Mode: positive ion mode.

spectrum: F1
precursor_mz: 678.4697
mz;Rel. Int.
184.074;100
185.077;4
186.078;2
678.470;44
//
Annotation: Probably PC 27:1;O, C35H68NO9P, as [M+H]+. Confidence 0.71. It comes off at 10.5 min.
Peaks:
678.470 C35H69NO9P+ (precursor)
184.074 C5H15NO4P+

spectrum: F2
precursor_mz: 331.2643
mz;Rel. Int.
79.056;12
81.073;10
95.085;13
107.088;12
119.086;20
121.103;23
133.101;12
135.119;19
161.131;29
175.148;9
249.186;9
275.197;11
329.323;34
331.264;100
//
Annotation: Composition C22H35O2+; not identified further. It comes off at 10.5 min.

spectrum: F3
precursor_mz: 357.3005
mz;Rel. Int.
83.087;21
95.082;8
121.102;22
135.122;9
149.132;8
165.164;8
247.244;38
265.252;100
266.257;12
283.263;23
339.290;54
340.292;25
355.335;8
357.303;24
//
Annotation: C21H41O4+; most likely C21H40O4 as [M+H]+. No structure assigned. A better scan would help confirm this. Confidence 0.82. It comes off at 10.5 min.
Peaks:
357.303 C21H41O4+ (precursor)
339.290 C21H39O3+ (H2O lost)
283.263 C18H35O2+ (C3H6O2 lost)
265.252 C18H33O+ (C3H8O3 lost)
165.164 C12H21+
149.132 C11H17+
121.102 C9H13+

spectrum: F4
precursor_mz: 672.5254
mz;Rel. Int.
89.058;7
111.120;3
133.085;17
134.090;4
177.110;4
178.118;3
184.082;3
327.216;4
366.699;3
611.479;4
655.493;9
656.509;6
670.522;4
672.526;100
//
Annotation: Ion formula probably C34H74NO11+. This spectrum alone may not be enough to confirm it. It comes off at 10.4 min.

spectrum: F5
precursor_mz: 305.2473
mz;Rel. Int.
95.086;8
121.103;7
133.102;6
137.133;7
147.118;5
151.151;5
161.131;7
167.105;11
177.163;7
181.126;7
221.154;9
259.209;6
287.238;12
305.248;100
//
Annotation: Composition C20H33O2+; not identified further. It comes off at 10.4 min.

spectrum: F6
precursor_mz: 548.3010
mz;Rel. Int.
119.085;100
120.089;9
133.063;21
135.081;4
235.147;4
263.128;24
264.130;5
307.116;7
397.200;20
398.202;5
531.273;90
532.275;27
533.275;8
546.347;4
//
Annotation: C33H42NO6+; most likely C33H38O6 as [M+NH4]+. No structure assigned. Confidence 0.86. It comes off at 10.6 min.
Peaks:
531.273 C33H39O6+ (NH3 lost)
397.200 C24H29O5+
263.128 C15H19O4+
235.147 C18H19+
119.085 C9H11+

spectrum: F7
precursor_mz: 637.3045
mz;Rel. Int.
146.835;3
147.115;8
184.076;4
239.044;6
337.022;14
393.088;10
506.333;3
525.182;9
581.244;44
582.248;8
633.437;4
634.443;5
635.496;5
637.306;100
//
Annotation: Ion formula probably C23H46N6NaO13+. A better scan would help confirm this. It comes off at 10.8 min.

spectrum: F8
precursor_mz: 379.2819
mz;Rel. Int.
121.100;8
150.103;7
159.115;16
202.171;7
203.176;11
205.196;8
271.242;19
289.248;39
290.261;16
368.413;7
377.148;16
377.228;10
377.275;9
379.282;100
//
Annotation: Fragments with one fitting formula: 150.103 C8H12N3+. It comes off at 10.4 min.

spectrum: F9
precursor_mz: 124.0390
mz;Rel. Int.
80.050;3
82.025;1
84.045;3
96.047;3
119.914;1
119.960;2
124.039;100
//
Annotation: Ion formula probably C6H6NO2+. A better scan would help confirm this. It comes off at 10.8 min.

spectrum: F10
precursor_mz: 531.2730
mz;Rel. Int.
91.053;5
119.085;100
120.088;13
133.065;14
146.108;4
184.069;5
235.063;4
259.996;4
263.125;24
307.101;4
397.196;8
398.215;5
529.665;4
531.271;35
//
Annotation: Ion formula probably C33H39O6+. This ion alone may not settle the call. Confidence 0.58. It comes off at 10.6 min.
Peaks:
531.271 C33H39O6+ (precursor)
397.196 C31H25+
133.065 C9H9O+
119.085 C9H11+

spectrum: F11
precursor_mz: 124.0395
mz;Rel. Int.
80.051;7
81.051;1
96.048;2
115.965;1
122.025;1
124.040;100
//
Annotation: Composition C6H6NO2+; not identified further. It comes off at 10.5 min.

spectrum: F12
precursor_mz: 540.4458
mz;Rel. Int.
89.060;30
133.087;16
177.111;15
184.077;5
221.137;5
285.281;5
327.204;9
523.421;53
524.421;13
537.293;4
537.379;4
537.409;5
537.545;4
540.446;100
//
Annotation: Ion formula probably C28H62NO8+. A better scan would help confirm this. Confidence 0.72. It comes off at 10.4 min.
Peaks:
540.446 C28H62NO8+ (precursor)
523.421 C28H59O8+ (NH3 lost)
Ranked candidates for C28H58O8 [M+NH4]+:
CCCCCCCCCCCCCCOCCOCCOCCOCCOCCOCCOCCO: 0.25
not listed: 0.75

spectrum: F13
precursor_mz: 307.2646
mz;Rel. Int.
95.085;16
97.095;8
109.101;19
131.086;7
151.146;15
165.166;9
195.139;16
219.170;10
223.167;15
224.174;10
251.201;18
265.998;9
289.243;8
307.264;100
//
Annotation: Ion formula probably C20H35O2+. A better scan would help confirm this. It comes off at 10.7 min.

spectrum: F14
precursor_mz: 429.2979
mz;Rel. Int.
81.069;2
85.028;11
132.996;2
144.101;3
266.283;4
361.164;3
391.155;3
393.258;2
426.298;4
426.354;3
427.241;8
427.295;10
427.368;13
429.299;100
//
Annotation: Fragments with one fitting formula: 85.028 C4H5O2+, 81.069 C6H9+. It comes off at 10.4 min.

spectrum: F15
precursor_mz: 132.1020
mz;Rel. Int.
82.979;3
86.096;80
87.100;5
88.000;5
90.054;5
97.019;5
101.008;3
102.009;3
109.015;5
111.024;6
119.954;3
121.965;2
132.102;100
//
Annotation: Tentatively Leucine, CC(C)CC(N)C(=O)O or a related isomer (C6H13NO2, [M+H]+). Class: Carboxylic acids and derivatives. A better scan would help confirm this. Confidence 0.59. It comes off at 10.4 min.
Peaks:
132.102 C6H14NO2+ (precursor)
86.096 C5H12N+ (CH2O2 lost)
Ranked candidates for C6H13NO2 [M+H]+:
Leucine, CC(C)CC(N)C(=O)O: 0.59
Isoleucine, CCC(C)C(N)C(=O)O: 0.05
not listed: 0.36

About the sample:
Mass spectrometer: maXis
Study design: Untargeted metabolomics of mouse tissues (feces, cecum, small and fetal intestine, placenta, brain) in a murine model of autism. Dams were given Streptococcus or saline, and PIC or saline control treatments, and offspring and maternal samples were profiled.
Run type: pooled QC
Dataset: CalTech murine model autism study
MassIVE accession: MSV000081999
